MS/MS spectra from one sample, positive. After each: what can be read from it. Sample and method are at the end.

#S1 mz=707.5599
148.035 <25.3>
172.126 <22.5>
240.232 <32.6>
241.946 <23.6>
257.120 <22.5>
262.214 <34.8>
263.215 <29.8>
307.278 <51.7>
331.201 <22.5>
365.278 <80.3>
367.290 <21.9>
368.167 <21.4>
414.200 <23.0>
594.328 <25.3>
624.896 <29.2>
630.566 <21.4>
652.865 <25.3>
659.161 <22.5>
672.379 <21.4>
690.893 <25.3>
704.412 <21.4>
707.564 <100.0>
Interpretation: Ion formula probably C38H76N4NaO6+. Another ion of the same compound would help confirm this. Retention time: 4.8 min.

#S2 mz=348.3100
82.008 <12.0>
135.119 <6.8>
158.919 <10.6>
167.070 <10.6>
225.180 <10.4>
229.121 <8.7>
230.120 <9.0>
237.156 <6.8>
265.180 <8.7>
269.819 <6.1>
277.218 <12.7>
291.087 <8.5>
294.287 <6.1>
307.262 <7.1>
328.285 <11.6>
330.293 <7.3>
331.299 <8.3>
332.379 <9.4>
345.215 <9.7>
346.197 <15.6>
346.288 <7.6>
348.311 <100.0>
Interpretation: Ion formula probably C19H42NO4+. Another ion of the same compound would help confirm this. Retention time: 5.3 min.

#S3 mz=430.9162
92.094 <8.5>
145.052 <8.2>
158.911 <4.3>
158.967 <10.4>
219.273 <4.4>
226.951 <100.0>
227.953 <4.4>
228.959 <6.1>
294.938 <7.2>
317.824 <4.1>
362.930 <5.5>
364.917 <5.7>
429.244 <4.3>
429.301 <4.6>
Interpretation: Reads as inorganic or metal-containing ion. Retention time: 9.8 min.

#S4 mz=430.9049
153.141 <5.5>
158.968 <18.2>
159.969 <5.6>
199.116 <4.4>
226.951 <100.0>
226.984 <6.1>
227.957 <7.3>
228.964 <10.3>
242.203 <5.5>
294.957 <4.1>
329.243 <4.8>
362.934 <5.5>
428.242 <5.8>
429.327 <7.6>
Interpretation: Reads as inorganic or metal-containing ion. Retention time: 9.8 min.

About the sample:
Source: Homo sapiens
Mass spectrometer: maXis
Preparation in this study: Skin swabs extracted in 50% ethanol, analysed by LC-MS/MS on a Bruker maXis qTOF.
Run details: material: facial skin swab; time: day 10
Title: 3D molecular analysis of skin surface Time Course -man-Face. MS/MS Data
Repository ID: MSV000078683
